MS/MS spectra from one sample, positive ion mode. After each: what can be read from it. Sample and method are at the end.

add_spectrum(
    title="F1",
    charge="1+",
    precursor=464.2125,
    peaks=[(57.0342, 5, "C3H5O+"), (71.0497, 48, "C4H7O+"), (75.0446, 5, "C3H7O2+"), (83.0496, 6, "C5H7O+"), (85.0288, 100, "C4H5O2+"), (111.0443, 5, "C6H7O2+"), (121.0648, 9, "C8H9O+"), (127.0390, 6, "C6H7O3+"), (129.0546, 77, "C6H9O3+"), (145.0494, 9, "C6H9O4+"), (147.0650, 32, "C6H11O4+"), (164.0915, 13, "C6H14NO4+"), (187.0752, 8, "C12H11O2+"), (205.0858, 9, "C12H13O3+")]
)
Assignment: Tentatively CC1OC(OCC2OC(OCCc3ccc(O)cc3)C(O)C(O)C2O)C(O)C(O)C1O or a related isomer (C20H30O11, [M+NH4]+). Class: Organooxygen compounds. Confidence 0.51. Elutes at 3.5 min.
Chance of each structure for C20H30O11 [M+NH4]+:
- 0.08 crosatoside B, CC1OC(OC2C(OCCc3ccc(O)cc3)OC(CO)C(O)C2O)C(O)C(O)C1O
- 0.07 CC1OC(OCC2OC(Oc3ccc(CCO)cc3)C(O)C(O)C2O)C(O)C(O)C1O
- 0.05 CC1OC(OCC2OC(OCCc3ccc(O)cc3)C(O)C(O)C2O)C(O)C(O)C1O
- 0.80 something else

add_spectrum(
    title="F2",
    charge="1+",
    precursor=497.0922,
    peaks=[(153.0180, 100, "C7H5O4+"), (309.0602, 15, "C14H13O8+"), (327.0701, 9, "C14H15O9+")]
)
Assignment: [M+H]+ of C21H20O14; probably 3,4-di-O-galloylquinic acid, O=C(OC1CC(O)(C(=O)O)CC(O)C1OC(=O)c1cc(O)c(O)c(O)c1)c1cc(O)c(O)c(O)c1 or a near isomer. Confidence 0.89. Elutes at 3.5 min.
Chance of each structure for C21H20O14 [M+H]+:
- 0.16 3,4-di-O-galloylquinic acid, O=C(OC1CC(O)(C(=O)O)CC(O)C1OC(=O)c1cc(O)c(O)c(O)c1)c1cc(O)c(O)c(O)c1
- 0.05 O=C(OC1CC(O)(C(=O)O)CC(OC(=O)c2cc(O)c(O)c(O)c2)C1O)c1cc(O)c(O)c(O)c1
- 0.79 something else

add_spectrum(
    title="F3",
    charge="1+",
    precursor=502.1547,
    peaks=[(97.0287, 4, "C5H5O2+"), (127.0392, 5, "C6H7O3+"), (153.0180, 100, "C7H5O4+"), (171.0286, 25, "C7H7O5+"), (297.0601, 24, "C13H13O8+"), (315.0704, 16, "C13H15O9+")]
)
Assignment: Tentatively COc1cc(OC2OC(COC(=O)c3cc(O)c(O)c(O)c3)C(O)C(O)C2O)cc(OC)c1O or a related isomer (C21H24O13, [M+NH4]+). Class: Organooxygen compounds. Confidence 0.53. Elutes at 3.6 min.
Chance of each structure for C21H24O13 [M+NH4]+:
- 0.08 COc1cc(OC2OC(COC(=O)c3cc(O)c(O)c(O)c3)C(O)C(O)C2O)cc(O)c1OC
- 0.03 COc1cc(OC2OC(COC(=O)c3cc(O)c(O)c(O)c3)C(O)C(O)C2O)cc(OC)c1O
- 0.89 something else

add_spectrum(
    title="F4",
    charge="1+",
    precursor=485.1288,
    peaks=[(97.0286, 4, "C5H5O2+"), (127.0390, 7, "C6H7O3+"), (153.0180, 100, "C7H5O4+"), (171.0286, 19, "C7H7O5+"), (261.0739, 5), (297.0598, 18, "C13H13O8+"), (315.0710, 6, "C13H15O9+")]
)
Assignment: Tentatively COc1cc(O)cc(OC)c1OC1OC(COC(=O)c2cc(O)c(O)c(O)c2)C(O)C(O)C1O or a related isomer (C21H24O13, [M+H]+). Class: Organooxygen compounds. Confidence 0.53. Elutes at 3.6 min.

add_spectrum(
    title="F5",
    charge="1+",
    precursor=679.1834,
    peaks=[(83.0388, 3), (355.0802, 14, "C19H15O7+"), (499.1181, 5), (517.1309, 61, "C23H26NaO12+"), (679.1824, 100, "C29H36NaO17+ precursor")]
)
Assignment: C29H36NaO17+; most likely C29H36O17 as [M+Na]+. No structure assigned. Confidence 0.73. Elutes at 3.7 min.
Chance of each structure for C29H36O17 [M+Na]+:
- 0.08 COc1cc(C2Oc3cc(O)cc(OC4OC(CO)C(O)C(O)C4O)c3C=C2OC2OC(CO)C(O)C(O)C2O)cc(OC)c1O
- 0.04 COc1cc(C2=C(OC3OC(CO)C(O)C(O)C3O)C=C3C(OC4OC(CO)C(O)C(O)C4O)=CC(O)=CC3O2)cc(OC)c1O
- 0.03 COc1cc(C2=C(OC3OC(CO)C(O)C(O)C3O)C=C3C(=CC(O)C=C3OC3OC(CO)C(O)C(O)C3O)O2)cc(OC)c1O
- 0.85 something else

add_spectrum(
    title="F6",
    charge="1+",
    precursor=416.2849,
    peaks=[(87.0443, 4, "C4H7O2+"), (89.0600, 96, "C4H9O2+"), (133.0857, 100, "C6H13O3+"), (177.1115, 37, "C8H17O4+"), (221.1368, 5), (283.1741, 6), (327.2005, 6, "C14H31O8+"), (371.2269, 56, "C16H35O9+"), (416.2844, 16, "C18H42NO9+ precursor")]
)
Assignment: C18H42NO9+; most likely C18H38O9 as [M+NH4]+. No structure assigned. Class: Organooxygen compounds. Confidence 0.84. Elutes at 3.7 min.
Chance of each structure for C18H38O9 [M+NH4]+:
- 0.41 3,6,9,12,15,18,21,24-octaoxahexacosan-1-ol, CCOCCOCCOCCOCCOCCOCCOCCOCCO
- 0.59 something else

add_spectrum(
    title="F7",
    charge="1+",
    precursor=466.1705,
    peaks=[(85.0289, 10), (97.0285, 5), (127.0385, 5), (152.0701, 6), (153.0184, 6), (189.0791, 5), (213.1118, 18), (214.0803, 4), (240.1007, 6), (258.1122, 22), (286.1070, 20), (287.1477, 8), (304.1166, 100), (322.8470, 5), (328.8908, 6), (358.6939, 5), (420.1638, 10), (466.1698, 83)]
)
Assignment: Ion formula C22H28NO10+; adduct and structure open. Elutes at 3.8 min.

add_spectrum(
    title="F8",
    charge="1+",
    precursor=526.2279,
    peaks=[(137.0595, 19, "C8H9O2+"), (151.0751, 23, "C9H11O2+"), (175.0751, 12, "C11H11O2+"), (271.0955, 10), (273.1112, 13), (299.1272, 34, "C18H19O4+"), (317.1377, 100, "C18H21O5+")]
)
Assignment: Tentatively 4,7'-Epoxy-3'-methoxy-4',5,9,9'-lignanetetrol 9'-glucoside, COc1cc(C2Oc3c(O)cc(CCCO)cc3C2COC2OC(CO)C(O)C(O)C2O)ccc1O or a related isomer (C25H32O11, [M+NH4]+). Class: 2-arylbenzofuran flavonoids. Confidence 0.52. Elutes at 3.8 min.
Chance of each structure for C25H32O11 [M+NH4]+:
- 0.28 4,7'-Epoxy-3'-methoxy-4',5,9,9'-lignanetetrol 9'-glucoside, COc1cc(C2Oc3c(O)cc(CCCO)cc3C2COC2OC(CO)C(O)C(O)C2O)ccc1O
- 0.04 Massonianoside D, COc1cc(C2Oc3c(O)cc(CCCO)cc3C2CO)ccc1OC1OC(CO)C(O)C(O)C1O
- 0.68 something else

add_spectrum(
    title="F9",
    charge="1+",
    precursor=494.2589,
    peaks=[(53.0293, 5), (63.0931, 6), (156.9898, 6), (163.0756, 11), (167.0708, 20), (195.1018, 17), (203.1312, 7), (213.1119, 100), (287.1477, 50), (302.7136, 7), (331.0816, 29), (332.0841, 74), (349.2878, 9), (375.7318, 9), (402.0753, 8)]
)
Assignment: Ion formula C22H40NO11+; adduct and structure open. This scan alone may not settle the call. Elutes at 3.8 min.

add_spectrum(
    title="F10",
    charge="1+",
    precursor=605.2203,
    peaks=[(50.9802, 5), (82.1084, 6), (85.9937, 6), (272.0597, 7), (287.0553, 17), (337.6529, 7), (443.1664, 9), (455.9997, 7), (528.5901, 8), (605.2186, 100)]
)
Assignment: Ion formula probably C28H38NaO13+. Elutes at 3.8 min.

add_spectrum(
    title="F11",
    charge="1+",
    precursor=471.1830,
    peaks=[(127.0389, 3, "C6H7O3+"), (153.0180, 47, "C7H5O4+"), (154.0213, 23), (171.0285, 13, "C7H7O5+"), (172.0318, 5), (234.0860, 5, "C11H15NaO4+•"), (259.0773, 3), (297.0598, 5), (298.0635, 8), (315.0703, 8, "C13H15O9+"), (316.0737, 14), (441.1723, 4, "C19H30NaO10+"), (471.1828, 100, "C20H32NaO11+ precursor")]
)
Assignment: Ion formula probably C20H32NaO11+. Another ion of the same compound would help confirm this. Confidence 0.79. Elutes at 3.8 min.

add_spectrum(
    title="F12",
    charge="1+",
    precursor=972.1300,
    peaks=[(145.0356, 8), (153.0181, 100, "C7H5O4+"), (261.0390, 20, "C13H9O6+"), (411.4223, 8), (427.0298, 46, "C20H11O11+"), (445.0405, 17, "C20H13O12+"), (453.0098, 38), (458.5605, 6), (467.0779, 7), (471.0189, 24, "C21H11O13+"), (597.0395, 7), (619.2039, 7)]
)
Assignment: Tentatively O=C(OC1OC2COC(=O)c3cc(O)c(O)c(O)c3-c3c(cc(Oc4c(C(=O)O)cc(O)c(O)c4O)c(O)c3O)C(=O)OC2C(OC(=O)c2cc(O)c(O)c(O)c2)C1O)c1cc(O)c(O)c(O)c1 or a related isomer (C41H30O27, [M+NH4]+). Class: Tannins. Confidence 0.52. Elutes at 3.9 min.

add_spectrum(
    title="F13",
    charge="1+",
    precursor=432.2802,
    peaks=[(87.0444, 4, "C4H7O2+"), (89.0601, 100, "C4H9O2+ (piece *CCOCCO)"), (133.0858, 85, "C6H13O3+ (piece *CCOCCOCCO)"), (177.1119, 25, "C8H17O4+ (piece *CCOCCOCCOCCO)"), (221.1379, 5, "C10H21O5+ (piece *CCOCCOCCOCCOCCO)"), (415.2532, 20, "C18H39O10+")]
)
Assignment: [M+NH4]+ of C18H38O10, probably Nonaethylene glycol, OCCOCCOCCOCCOCCOCCOCCOCCOCCO. Class: Organooxygen compounds. Confidence 0.88. Elutes at 3.9 min.
Chance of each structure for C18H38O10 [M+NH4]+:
- 0.88 Nonaethylene glycol, OCCOCCOCCOCCOCCOCCOCCOCCOCCO
- 0.12 something else

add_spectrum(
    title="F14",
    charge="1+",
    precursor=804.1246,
    peaks=[(153.0181, 78, "C7H5O4+"), (237.0390, 5, "C11H9O6+"), (277.0336, 100, "C13H9O7+"), (303.0122, 17)]
)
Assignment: Tentatively O=C(OC1OC2COC(=O)c3cc(O)c(O)c(O)c3-c3c(cc(O)c(O)c3O)C(=O)OC(C2O)C1OC(=O)c1cc(O)c(O)c(O)c1)c1cc(O)c(O)c(O)c1 or a related isomer (C34H26O22, [M+NH4]+). Class: Tannins. Confidence 0.52. Elutes at 3.9 min.

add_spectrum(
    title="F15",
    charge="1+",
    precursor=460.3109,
    peaks=[(59.0315, 5), (89.0601, 100, "C4H9O2+"), (90.8618, 6), (107.0702, 8, "C4H11O3+"), (133.0858, 90, "C6H13O3+"), (139.0390, 24, "C7H7O3+"), (140.0422, 9), (165.0913, 7, "C10H13O2+"), (177.1116, 35, "C8H17O4+"), (221.1381, 9, "C10H21O5+"), (255.1682, 6), (262.2788, 7), (309.3299, 7), (326.0614, 7), (402.8636, 7), (415.2532, 44, "C18H39O10+"), (425.2205, 7), (460.3109, 15, "C20H46NO10+ precursor")]
)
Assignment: Tentatively PEG-10EO, CCOCCOCCOCCOCCOCCOCCOCCOCCOCCO (C20H42O10, [M+NH4]+). Class: Organooxygen compounds. Confidence 0.51. Elutes at 3.9 min.
Chance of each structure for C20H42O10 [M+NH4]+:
- 0.51 PEG-10EO, CCOCCOCCOCCOCCOCCOCCOCCOCCOCCO
- 0.49 something else

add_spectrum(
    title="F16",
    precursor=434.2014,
    peaks=[(71.0497, 40, "C4H7O+"), (75.0446, 5, "C3H7O2+"), (83.0495, 5, "C5H7O+"), (85.0288, 100, "C4H5O2+"), (91.0546, 16, "C7H7+"), (97.0287, 7, "C5H5O2+"), (111.0443, 6, "C6H7O2+"), (127.0388, 6, "C6H7O3+"), (129.0545, 99, "C6H9O3+"), (133.0646, 5, "C9H9O+"), (145.0494, 6, "C6H9O4+"), (147.0649, 52, "C6H11O4+"), (164.0915, 18, "C6H14NO4+"), (255.0859, 5, "C12H15O6+"), (273.0967, 4, "C12H17O7+"), (309.1168, 5)]
)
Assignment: Tentatively CC1OC(OC2C(OCc3ccccc3)OC(CO)C(O)C2O)C(O)C(O)C1O or a related isomer (C19H28O10, [M+NH4]+). Class: Organooxygen compounds. Confidence 0.52. Elutes at 3.9 min.
Chance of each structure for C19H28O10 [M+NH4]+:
- 0.15 hydrangeifolin I, CC1OC(OCC2OC(OCc3ccccc3)C(O)C(O)C2O)C(O)C(O)C1O
- 0.12 CC1OC(OC2C(OCc3ccccc3)OC(CO)C(O)C2O)C(O)C(O)C1O
- 0.73 something else

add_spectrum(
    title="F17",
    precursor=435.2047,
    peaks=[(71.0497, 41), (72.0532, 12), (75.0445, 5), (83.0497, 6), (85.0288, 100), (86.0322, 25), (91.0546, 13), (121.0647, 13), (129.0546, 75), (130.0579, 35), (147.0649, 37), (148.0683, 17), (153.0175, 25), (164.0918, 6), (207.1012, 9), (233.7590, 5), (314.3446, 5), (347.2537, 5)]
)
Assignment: Ion formula probably C19H32NO10+. What was isolated is the M+1 isotope of that ion. Confidence 0.50. Elutes at 3.9 min.

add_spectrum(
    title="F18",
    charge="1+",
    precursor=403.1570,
    peaks=[(185.0416, 1, "C6H10NaO5+"), (203.0521, 11, "C6H12NaO6+"), (223.0923, 1), (241.1041, 26, "C10H18NaO5+"), (403.1566, 100, "C16H28NaO10+ precursor")]
)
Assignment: C16H28NaO10+; most likely C16H28O10 as [M+Na]+. No structure assigned. Confidence 0.71. Elutes at 3.9 min.

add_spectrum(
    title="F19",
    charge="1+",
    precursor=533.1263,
    peaks=[(93.1312, 4), (93.9173, 3), (167.8212, 4), (180.0958, 4), (199.9653, 4), (270.0965, 4), (321.0360, 31, "C16H10NaO6+"), (335.0523, 6, "C17H12NaO6+"), (353.0632, 22, "C17H14NaO7+"), (371.0699, 5), (379.2204, 4), (451.9821, 4), (483.0870, 5), (484.1001, 10), (509.0225, 4), (515.1183, 5), (533.1252, 100, "C23H26NaO13+ precursor")]
)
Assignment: Ion formula probably C23H26NaO13+. Confidence 0.89. Elutes at 4.0 min.

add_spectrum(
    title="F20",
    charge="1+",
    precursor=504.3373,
    peaks=[(63.9233, 5), (89.0601, 100, "C4H9O2+"), (97.0917, 5), (133.0857, 94, "C6H13O3+"), (177.1123, 28, "C8H17O4+"), (195.1228, 6, "C8H19O5+"), (221.1376, 6, "C10H21O5+"), (459.2806, 28, "C20H43O11+"), (504.3357, 17, "C22H50NO11+ precursor")]
)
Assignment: Tentatively CCOCCOCCOCCOCCOCCOCCOCCOCCOCCOCCO (C22H46O11, [M+NH4]+). Class: Organooxygen compounds. Confidence 0.63. Elutes at 4.0 min.
Chance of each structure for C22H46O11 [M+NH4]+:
- 0.63 CCOCCOCCOCCOCCOCCOCCOCCOCCOCCOCCO
- 0.03 OCCOCCOCCOCCOCCCCOCCOCCOCCOCCOCCO
- 0.34 something else

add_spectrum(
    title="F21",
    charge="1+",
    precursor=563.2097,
    peaks=[(153.0926, 16), (201.0353, 13), (203.0518, 82, "C6H12NaO6+"), (327.3896, 13), (331.7737, 12), (401.1202, 100, "C19H22NaO8+"), (455.1063, 16)]
)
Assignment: Ion formula probably C26H36NaO12+. Confidence 0.84. Elutes at 4.0 min.

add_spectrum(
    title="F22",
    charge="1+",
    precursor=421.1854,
    peaks=[(137.0594, 11, "C8H9O2+"), (147.0437, 16, "C9H7O2+"), (149.0597, 22, "C9H9O2+"), (153.0543, 11, "C8H9O3+"), (157.0646, 10, "C11H9O+"), (167.0700, 69, "C9H11O3+"), (175.0751, 100, "C11H11O2+"), (181.0855, 82, "C10H13O3+"), (193.0853, 15, "C11H13O3+"), (269.0805, 14), (271.0962, 15, "C16H15O4+"), (297.1110, 15), (301.1068, 37, "C17H17O5+"), (303.1214, 13), (329.1382, 20, "C19H21O5+"), (332.1244, 16), (346.1407, 43, "C19H22O6+•"), (347.1485, 49, "C19H23O6+")]
)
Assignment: C22H29O8+; most likely C22H28O8 as [M+H]+. No structure assigned. Confidence 0.84. Elutes at 4.0 min.

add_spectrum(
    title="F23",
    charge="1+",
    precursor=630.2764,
    peaks=[(151.0387, 14, "C8H7O3+"), (155.0697, 8, "C8H11O3+"), (167.0698, 14, "C9H11O3+"), (175.0753, 19, "C11H11O2+"), (181.0857, 17, "C10H13O3+"), (193.0855, 8, "C11H13O3+"), (301.1059, 7), (303.1226, 5, "C17H19O5+"), (329.1374, 20, "C19H21O5+"), (345.1328, 7, "C19H21O6+"), (346.1431, 8, "C22H20NO3+"), (347.1483, 100, "C19H23O6+"), (421.1851, 57, "C22H29O8+")]
)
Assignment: C29H44NO14+; most likely C29H40O14 as [M+NH4]+. No structure assigned. This scan alone may not settle the call. Confidence 0.81. Elutes at 4.0 min.

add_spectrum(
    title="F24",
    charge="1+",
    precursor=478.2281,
    peaks=[(57.0342, 6, "C3H5O+"), (69.0341, 6, "C4H5O+"), (71.0497, 42, "C4H7O+"), (85.0288, 100, "C4H5O2+"), (87.0444, 18, "C4H7O2+"), (97.0286, 19, "C5H5O2+"), (107.0493, 28, "C7H7O+"), (115.0390, 48, "C5H7O3+"), (127.0386, 9, "C6H7O3+"), (129.0545, 59, "C6H9O3+"), (133.0493, 50, "C5H9O4+"), (145.0493, 10, "C6H9O4+"), (147.0648, 23, "C6H11O4+"), (149.0597, 14, "C9H9O2+"), (149.0958, 19, "C10H13O+"), (150.0757, 11, "C5H12NO4+"), (153.0543, 14, "C8H9O3+"), (191.1059, 8, "C12H15O2+")]
)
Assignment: [M+NH4]+ of C21H32O11; probably CC(CCc1ccc(O)cc1)OC1OC(COC2OCC(O)(CO)C2O)C(O)C(O)C1O or a near isomer. Confidence 0.77. Elutes at 4.0 min.
Chance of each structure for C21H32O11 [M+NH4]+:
- 0.13 CC(CCc1ccc(O)cc1)OC1OC(COC2OCC(O)(CO)C2O)C(O)C(O)C1O
- 0.87 something else

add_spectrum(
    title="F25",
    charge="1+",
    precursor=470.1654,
    peaks=[(127.0389, 6, "C6H7O3+"), (153.0180, 100, "C7H5O4+"), (171.0285, 25, "C7H7O5+"), (297.0600, 18, "C13H13O8+"), (315.0704, 32, "C13H15O9+")]
)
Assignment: Tentatively O=C(OCC1OC(Oc2ccc(CCO)cc2)C(O)C(O)C1O)c1cc(O)c(O)c(O)c1 or a related isomer (C21H24O11, [M+NH4]+). Confidence 0.52. Elutes at 4.1 min.
Chance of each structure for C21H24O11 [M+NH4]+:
- 0.10 6'-O-Galloylsalidroside, O=C(OCC1OC(OCCc2ccc(O)cc2)C(O)C(O)C1O)c1cc(O)c(O)c(O)c1
- 0.10 O=C(OCC1OC(Oc2ccc(CCO)cc2)C(O)C(O)C1O)c1cc(O)c(O)c(O)c1
- 0.80 something else

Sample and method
Organism: Loropetalum chinense
Acquired on: Orbitrap Fusion
Study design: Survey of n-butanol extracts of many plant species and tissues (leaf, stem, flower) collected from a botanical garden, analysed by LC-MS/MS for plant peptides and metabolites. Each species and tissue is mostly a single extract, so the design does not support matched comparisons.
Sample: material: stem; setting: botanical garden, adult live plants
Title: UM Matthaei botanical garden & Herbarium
Keywords: Plant peptides
